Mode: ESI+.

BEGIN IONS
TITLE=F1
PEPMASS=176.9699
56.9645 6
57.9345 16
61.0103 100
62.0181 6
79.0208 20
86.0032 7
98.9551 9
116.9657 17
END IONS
Reads as inorganic or metal-containing ion. Eluted at 0.9 min.

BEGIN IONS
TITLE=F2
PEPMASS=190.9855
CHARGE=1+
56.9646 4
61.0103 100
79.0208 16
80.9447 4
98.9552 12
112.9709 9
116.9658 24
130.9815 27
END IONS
Reads as inorganic or metal-containing ion. Eluted at 0.9 min.

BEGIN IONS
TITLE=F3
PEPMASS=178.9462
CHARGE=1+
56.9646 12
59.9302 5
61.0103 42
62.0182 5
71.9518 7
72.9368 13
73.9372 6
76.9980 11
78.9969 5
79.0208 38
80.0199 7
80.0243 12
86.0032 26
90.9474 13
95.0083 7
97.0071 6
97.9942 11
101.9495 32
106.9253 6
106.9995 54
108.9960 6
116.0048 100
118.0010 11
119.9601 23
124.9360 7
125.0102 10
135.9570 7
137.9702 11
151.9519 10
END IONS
Reads as inorganic or metal-containing ion. This scan alone may not settle the call. Eluted at 0.9 min.

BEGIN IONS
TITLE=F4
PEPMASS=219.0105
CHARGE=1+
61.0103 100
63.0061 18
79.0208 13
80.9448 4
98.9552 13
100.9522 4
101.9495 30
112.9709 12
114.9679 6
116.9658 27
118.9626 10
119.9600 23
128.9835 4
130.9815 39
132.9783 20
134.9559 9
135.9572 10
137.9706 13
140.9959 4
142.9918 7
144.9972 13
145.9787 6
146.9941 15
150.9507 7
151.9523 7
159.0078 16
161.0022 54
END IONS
Reads as inorganic or metal-containing ion. Eluted at 0.9 min.

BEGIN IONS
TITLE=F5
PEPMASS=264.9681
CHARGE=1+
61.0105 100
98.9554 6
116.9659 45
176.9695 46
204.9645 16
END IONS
Reads as inorganic or metal-containing ion. Eluted at 1.0 min.

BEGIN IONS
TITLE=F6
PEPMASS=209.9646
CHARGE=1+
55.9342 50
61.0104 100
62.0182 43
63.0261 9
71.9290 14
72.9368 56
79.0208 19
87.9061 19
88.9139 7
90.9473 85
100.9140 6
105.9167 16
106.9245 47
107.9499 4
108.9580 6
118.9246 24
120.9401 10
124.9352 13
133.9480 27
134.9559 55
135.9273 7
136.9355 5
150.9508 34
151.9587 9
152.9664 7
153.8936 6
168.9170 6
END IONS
Reads as inorganic or metal-containing ion. Eluted at 1.0 min.

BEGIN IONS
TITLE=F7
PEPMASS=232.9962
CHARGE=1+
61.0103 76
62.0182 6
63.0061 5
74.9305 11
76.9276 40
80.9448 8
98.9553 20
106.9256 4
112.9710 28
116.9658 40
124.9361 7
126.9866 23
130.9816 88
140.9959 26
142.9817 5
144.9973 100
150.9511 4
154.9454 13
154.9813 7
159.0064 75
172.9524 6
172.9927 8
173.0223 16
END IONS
Reads as inorganic or metal-containing ion. Eluted at 1.0 min.

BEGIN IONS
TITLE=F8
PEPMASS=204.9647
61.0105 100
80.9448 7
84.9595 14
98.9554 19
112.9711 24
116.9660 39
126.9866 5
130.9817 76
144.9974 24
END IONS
Reads as inorganic or metal-containing ion. Eluted at 1.0 min.

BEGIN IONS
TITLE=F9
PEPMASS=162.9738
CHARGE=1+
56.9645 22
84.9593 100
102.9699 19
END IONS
Reads as inorganic or metal-containing ion. Eluted at 1.0 min.

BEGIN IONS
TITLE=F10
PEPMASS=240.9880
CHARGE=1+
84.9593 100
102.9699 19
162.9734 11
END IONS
Reads as inorganic or metal-containing ion. This scan alone may not settle the call. Eluted at 1.0 min.

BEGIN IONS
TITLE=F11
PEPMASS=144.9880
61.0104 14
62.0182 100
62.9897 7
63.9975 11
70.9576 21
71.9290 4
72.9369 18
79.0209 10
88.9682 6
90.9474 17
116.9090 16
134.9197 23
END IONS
Reads as inorganic or metal-containing ion. Eluted at 1.0 min.

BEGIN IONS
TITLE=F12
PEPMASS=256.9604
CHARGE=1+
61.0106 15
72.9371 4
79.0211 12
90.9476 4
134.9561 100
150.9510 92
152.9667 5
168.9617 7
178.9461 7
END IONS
Reads as inorganic or metal-containing ion. Eluted at 1.0 min.

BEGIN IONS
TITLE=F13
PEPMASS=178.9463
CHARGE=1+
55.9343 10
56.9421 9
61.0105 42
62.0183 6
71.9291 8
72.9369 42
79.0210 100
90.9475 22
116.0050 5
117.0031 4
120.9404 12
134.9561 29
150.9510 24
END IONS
Reads as inorganic or metal-containing ion. Eluted at 1.0 min.

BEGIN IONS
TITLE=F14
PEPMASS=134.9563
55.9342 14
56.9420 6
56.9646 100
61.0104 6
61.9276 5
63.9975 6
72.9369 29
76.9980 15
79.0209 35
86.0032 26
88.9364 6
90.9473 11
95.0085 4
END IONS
Reads as inorganic or metal-containing ion. Eluted at 1.0 min.

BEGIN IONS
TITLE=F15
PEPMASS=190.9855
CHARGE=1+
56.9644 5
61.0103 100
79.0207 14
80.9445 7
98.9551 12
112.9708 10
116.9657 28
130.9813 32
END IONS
Reads as inorganic or metal-containing ion. Eluted at 1.0 min.

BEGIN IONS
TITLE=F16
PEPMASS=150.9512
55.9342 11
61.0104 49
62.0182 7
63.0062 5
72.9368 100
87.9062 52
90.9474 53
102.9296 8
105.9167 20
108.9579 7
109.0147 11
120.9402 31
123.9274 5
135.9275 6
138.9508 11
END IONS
Reads as inorganic or metal-containing ion. Eluted at 1.0 min.

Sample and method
Run details: method: Orbitrap ID-X, LC-MS/MS; run type: blank
Data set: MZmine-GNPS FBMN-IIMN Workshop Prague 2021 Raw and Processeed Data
